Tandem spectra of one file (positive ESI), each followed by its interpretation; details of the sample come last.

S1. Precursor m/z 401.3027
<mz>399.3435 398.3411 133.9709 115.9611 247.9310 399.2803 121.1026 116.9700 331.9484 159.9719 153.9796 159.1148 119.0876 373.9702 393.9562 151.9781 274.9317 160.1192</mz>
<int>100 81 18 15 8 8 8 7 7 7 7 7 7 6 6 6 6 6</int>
Ion formula probably C26H41O3+. This scan alone may not settle the call. Much of the strong signal is not assigned to this ion. Retention 274 s.

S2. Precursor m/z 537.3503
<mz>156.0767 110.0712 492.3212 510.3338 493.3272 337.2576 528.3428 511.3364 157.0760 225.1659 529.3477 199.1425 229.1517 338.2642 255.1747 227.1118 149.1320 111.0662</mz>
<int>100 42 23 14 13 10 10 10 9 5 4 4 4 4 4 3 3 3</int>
Low-mass fragments fit 157.0760 C10H9N2+, 110.0712 C5H8N3+. Formula: undetermined. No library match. Retention 275 s.

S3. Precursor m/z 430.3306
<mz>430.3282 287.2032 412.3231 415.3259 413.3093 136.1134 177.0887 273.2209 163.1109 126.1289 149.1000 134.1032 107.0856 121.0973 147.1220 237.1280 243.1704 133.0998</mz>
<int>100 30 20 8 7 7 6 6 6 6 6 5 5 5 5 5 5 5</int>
Ion formula probably C27H44NO3+. Retention 275 s.

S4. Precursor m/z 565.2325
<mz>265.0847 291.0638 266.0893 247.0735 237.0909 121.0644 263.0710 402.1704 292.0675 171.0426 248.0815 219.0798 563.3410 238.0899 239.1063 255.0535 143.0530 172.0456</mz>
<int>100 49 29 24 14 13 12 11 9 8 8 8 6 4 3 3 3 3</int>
[M+H]+ of C34H32N2O6; a weak lead is O=C(C=Cc1ccc2c(c1)C(C(=O)NCCc1ccc(O)cc1)C(c1ccc(O)cc1)O2)NCCc1ccc(O)cc1 or something close to it. Class: 2-arylbenzofuran flavonoids. Retention 275 s.
Ranked candidates for C34H32N2O6 [M+H]+: 49% O=C(C=Cc1ccc2c(c1)C(C(=O)NCCc1ccc(O)cc1)C(c1ccc(O)cc1)O2)NCCc1ccc(O)cc1; 51% not listed
Assigned peaks: m/z 402.1704 C25H24NO4+; m/z 291.0638 C18H11O4+; m/z 265.0847 C17H13O3+; m/z 237.0909 C16H13O2+; m/z 219.0798 C16H11O+; m/z 121.0644 C8H9O+

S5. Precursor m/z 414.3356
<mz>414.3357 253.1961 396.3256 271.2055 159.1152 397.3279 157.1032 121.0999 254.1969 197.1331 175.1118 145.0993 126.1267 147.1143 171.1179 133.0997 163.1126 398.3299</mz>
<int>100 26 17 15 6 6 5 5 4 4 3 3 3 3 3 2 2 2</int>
Ion formula probably C27H44NO2+. This ion alone may not settle the call. Retention 276 s.

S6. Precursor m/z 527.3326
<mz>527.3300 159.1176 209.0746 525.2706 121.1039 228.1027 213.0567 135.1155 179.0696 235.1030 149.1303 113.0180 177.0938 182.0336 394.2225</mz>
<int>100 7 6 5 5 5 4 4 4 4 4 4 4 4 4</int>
The ion is C30H48NaO6+. This scan alone may not settle the call. Retention 279 s.

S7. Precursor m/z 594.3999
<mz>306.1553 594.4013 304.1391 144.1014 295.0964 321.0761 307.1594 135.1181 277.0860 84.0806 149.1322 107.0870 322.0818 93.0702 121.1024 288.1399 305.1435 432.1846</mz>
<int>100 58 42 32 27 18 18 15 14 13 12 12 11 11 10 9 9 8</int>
Low-mass fragments fit 149.1322 C11H17+, 144.1014 C7H14NO2+, 93.0702 C7H9+, 84.0806 C5H10N+. Formula: undetermined. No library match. Retention 280 s.

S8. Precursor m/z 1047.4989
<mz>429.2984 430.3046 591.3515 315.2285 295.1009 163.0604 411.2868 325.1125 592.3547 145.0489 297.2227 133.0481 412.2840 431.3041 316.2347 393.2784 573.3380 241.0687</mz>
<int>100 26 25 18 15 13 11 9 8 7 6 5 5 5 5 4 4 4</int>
Ion C50H79O23+, likely [M+H]+ of C50H78O23; structure open. Class: Steroids and steroid derivatives. Retention 281 s.
Ranked candidates for C50H78O23 [M+H]+: 30% CC1CCC2(OC1)OC1CC3C4CCC5CC(OC6OC(CO)C(OC7OC(CO)C(O)C(OC8OCC(O)C(O)C8O)C7OC7OC(CO)C(O)C(O)C7O)C(O)C6O)CCC5(C)C4=CC(=O)C3(C)C1C2C; 70% not listed
Assigned peaks: m/z 591.3515 C33H51O9+; m/z 429.2984 C27H41O4+; m/z 411.2868 C27H39O3+; m/z 325.1125 C12H21O10+; m/z 295.1009 C11H19O9+; m/z 163.0604 C6H11O5+; m/z 145.0489 C6H9O4+

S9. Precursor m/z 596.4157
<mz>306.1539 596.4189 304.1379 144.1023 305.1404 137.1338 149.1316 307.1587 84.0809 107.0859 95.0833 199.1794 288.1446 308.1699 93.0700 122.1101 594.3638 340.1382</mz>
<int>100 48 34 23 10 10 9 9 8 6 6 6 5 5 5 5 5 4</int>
Low-mass fragments fit 149.1316 C11H17+, 144.1023 C7H14NO2+, 107.0859 C8H11+, 84.0809 C5H10N+. Formula: undetermined. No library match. Retention 292 s.

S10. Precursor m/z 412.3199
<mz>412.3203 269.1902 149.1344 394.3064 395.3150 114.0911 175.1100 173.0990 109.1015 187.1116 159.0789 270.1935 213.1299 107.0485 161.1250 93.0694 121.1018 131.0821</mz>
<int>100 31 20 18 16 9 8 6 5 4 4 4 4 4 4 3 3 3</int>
The ion is C27H42NO2+. This scan alone may not settle the call. Retention 294 s.

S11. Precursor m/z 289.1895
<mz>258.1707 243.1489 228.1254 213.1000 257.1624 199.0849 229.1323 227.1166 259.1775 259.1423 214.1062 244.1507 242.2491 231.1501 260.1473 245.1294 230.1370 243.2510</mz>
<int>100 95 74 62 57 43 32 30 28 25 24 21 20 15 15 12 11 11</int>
Losses from the precursor: CH4O to 257.1624, C2H6O to 243.1489. Formula: undetermined. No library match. Retention 297 s.

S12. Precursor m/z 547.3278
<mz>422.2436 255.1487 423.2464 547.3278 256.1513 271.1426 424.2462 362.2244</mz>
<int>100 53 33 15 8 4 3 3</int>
Ion C32H43N4O4+, likely [M+H]+ of C32H42N4O4; structure open. Class: Tetrapyrroles and derivatives. Retention 298 s.
Assigned peaks: m/z 547.3278 C32H43N4O4+ precursor; m/z 422.2436 C25H32N3O3+; m/z 255.1487 C16H19N2O+

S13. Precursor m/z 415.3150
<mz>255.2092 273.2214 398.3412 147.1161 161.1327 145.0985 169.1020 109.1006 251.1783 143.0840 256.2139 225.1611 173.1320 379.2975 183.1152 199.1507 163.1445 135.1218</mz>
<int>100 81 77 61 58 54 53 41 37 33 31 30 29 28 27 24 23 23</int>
Low-mass fragments fit 173.1320 C13H17+, 161.1327 C12H17+, 147.1161 C11H15+, 109.1006 C8H13+. Formula: undetermined. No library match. Retention 298 s.

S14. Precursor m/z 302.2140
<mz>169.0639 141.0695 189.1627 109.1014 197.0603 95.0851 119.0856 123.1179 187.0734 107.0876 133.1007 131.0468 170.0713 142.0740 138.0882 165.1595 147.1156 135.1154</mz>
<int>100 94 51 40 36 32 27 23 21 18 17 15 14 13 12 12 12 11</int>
Low-mass fragments fit 109.1014 C8H13+, 95.0851 C7H11+. Formula: undetermined. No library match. Retention 302 s.

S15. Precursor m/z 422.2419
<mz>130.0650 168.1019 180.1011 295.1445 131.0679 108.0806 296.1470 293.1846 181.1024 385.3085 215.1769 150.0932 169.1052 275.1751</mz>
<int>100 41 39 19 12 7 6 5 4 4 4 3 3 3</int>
Ion C25H32N3O3+, likely [M+H]+ of C25H31N3O3; structure open. Retention 305 s.
Assigned peaks: m/z 295.1445 C18H19N2O2+; m/z 293.1846 C16H25N2O3+; m/z 180.1011 C10H14NO2+; m/z 168.1019 C9H14NO2+; m/z 130.0650 C9H8N+; m/z 108.0806 C7H10N+

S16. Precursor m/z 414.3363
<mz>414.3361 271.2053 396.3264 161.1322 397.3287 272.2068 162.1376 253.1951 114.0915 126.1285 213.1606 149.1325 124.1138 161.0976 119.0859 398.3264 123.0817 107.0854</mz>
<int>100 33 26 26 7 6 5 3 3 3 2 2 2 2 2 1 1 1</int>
Tentatively Solasodine, CC1CCC2(NC1)OC1CC3C4CC=C5CC(O)CCC5(C)C4CCC3(C)C1C2C (C27H43NO2, [M+H]+). Class: Steroids and steroid derivatives. Retention 306 s.
Ranked candidates for C27H43NO2 [M+H]+: 60% Solasodine, CC1CCC2(NC1)OC1CC3C4CC=C5CC(O)CCC5(C)C4CCC3(C)C1C2C; 6% CC1CCC2(NC1)OC1CC3C4CCC5CCC=C(O)C5(C)C4CCC3(C)C1C2C; 34% not listed
Assigned peaks: m/z 414.3361 C27H44NO2+ precursor; m/z 396.3264 C27H42NO+; m/z 271.2053 C19H27O+; m/z 253.1951 C19H25+; m/z 161.1322 C12H17+; m/z 149.1325 C11H17+; m/z 119.0859 C9H11+; m/z 114.0915 C6H12NO+

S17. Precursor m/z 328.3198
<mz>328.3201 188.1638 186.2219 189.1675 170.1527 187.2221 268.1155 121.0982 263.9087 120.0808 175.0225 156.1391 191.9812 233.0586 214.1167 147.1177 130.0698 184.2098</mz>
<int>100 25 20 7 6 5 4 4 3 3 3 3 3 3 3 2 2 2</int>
The ion is C20H42NO2+. This scan alone may not settle the call. Retention 309 s.
Assigned peaks: m/z 328.3201 C20H42NO2+ precursor; m/z 188.1638 C10H22NO2+; m/z 186.2219 C12H28N+; m/z 170.1527 C10H20NO+

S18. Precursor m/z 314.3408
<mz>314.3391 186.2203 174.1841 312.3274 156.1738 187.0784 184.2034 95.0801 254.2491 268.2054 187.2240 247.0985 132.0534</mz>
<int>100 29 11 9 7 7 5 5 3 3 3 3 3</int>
Ion formula probably C20H44NO+. This scan alone may not settle the call. Retention 313 s.
Assigned peaks: m/z 314.3391 C20H44NO+ precursor; m/z 186.2203 C12H28N+; m/z 174.1841 C10H24NO+; m/z 156.1738 C10H22N+

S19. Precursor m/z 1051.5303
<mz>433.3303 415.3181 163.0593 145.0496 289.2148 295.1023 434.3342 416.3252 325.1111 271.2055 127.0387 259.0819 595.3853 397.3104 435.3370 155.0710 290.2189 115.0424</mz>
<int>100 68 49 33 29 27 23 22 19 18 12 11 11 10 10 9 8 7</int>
[M+H]+ of C50H82O23; a weak lead is Gitonin, CC1CCC2(OC1)OC1CC3C4CCC5CC(OC6OC(CO)C(OC7OC(CO)C(O)C(OC8OCC(O)C(O)C8O)C7OC7OC(CO)C(O)C(O)C7O)C(O)C6O)C(O)CC5(C)C4CCC3(C)C1C2C or something close to it. Class: Steroids and steroid derivatives. Retention 318 s.
Ranked candidates for C50H82O23 [M+H]+: 12% Gitonin, CC1CCC2(OC1)OC1CC3C4CCC5CC(OC6OC(CO)C(OC7OC(CO)C(O)C(OC8OCC(O)C(O)C8O)C7OC7OC(CO)C(O)C(O)C7O)C(O)C6O)C(O)CC5(C)C4CCC3(C)C1C2C; 88% not listed
Assigned peaks: m/z 433.3303 C27H45O4+; m/z 415.3181 C27H43O3+; m/z 397.3104 C27H41O2+; m/z 325.1111 C12H21O10+; m/z 295.1023 C11H19O9+; m/z 289.2148 C19H29O2+; m/z 271.2055 C19H27O+; m/z 163.0593 C6H11O5+; m/z 145.0496 C6H9O4+; m/z 127.0387 C6H7O3+

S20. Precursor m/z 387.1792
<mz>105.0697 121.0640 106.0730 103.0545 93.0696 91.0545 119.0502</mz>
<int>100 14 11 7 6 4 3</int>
[M+H]+ of C22H26O6; a weak lead is Cc1ccc(C2OC3COC(c4ccc(C)cc4)OC3C(C(O)CO)O2)cc1 or something close to it. Retention 320 s.
Ranked candidates for C22H26O6 [M+H]+: 33% Cc1ccc(C2OC3COC(c4ccc(C)cc4)OC3C(C(O)CO)O2)cc1; 5% Cc1ccc(C2OCC(C3OC(c4ccc(C)cc4)OC3C(O)CO)O2)cc1; 4% Cc1ccc(C2OCC(C(O)C(O)C3COC(c4ccc(C)cc4)O3)O2)cc1; 58% not listed
Assigned peaks: m/z 121.0640 C8H9O+; m/z 105.0697 C8H9+; m/z 103.0545 C8H7+; m/z 93.0696 C7H9+

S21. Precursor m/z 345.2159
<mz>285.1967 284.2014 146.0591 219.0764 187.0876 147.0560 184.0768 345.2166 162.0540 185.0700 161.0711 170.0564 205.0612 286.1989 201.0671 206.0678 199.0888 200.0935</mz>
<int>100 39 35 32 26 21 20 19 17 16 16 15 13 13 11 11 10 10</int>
Ion C20H29N2O3+, likely [M+H]+ of C20H28N2O3; structure open. Retention 321 s.

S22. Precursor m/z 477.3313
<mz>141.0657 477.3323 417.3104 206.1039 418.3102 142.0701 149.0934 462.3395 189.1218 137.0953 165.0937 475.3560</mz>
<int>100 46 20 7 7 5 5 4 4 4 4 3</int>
Ion formula probably C27H45N2O5+. This scan alone may not settle the call. Retention 325 s.
Assigned peaks: m/z 477.3323 C27H45N2O5+ precursor; m/z 417.3104 C25H41N2O3+; m/z 141.0657 C6H9N2O2+

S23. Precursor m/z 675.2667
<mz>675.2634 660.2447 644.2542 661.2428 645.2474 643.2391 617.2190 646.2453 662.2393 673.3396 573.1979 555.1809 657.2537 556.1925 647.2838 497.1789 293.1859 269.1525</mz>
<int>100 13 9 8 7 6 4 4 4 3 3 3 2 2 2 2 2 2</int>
Losses from the precursor: CH4O to 643.2391. Formula: undetermined. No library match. Retention 327 s.

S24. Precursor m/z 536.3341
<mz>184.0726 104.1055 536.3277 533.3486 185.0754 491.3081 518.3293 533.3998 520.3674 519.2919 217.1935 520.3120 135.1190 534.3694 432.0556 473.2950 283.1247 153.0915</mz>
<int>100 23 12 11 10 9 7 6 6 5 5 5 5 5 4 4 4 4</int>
Ion C26H51NO8P+, likely [M+H]+ of C26H50NO8P; structure open. This scan alone may not settle the call. Retention 329 s.
Assigned peaks: m/z 536.3277 C26H51NO8P+ precursor; m/z 184.0726 C5H15NO4P+; m/z 153.0915 C9H13O2+

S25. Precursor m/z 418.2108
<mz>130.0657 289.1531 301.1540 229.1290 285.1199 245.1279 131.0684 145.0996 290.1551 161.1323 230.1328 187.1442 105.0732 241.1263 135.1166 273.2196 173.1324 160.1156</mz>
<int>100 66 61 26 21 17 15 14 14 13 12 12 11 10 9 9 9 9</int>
Ion C25H28N3O3+, likely [M+H]+ of C25H27N3O3; structure open. This scan alone may not settle the call. Retention 334 s.
Assigned peaks: m/z 301.1540 C17H21N2O3+; m/z 289.1531 C16H21N2O3+; m/z 245.1279 C14H17N2O2+; m/z 187.1442 C9H19N2O2+; m/z 173.1324 C13H17+; m/z 161.1323 C12H17+; m/z 135.1166 C10H15+; m/z 130.0657 C9H8N+

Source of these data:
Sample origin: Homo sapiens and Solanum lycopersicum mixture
MS platform: maXis
Sample: extract: 70/30 methanol/water, SPE Oasis HLB; serum percent: 0; material: mixture of human serum (NIST SRM 1950), human fecal extracts and tomato seedling extract
Project: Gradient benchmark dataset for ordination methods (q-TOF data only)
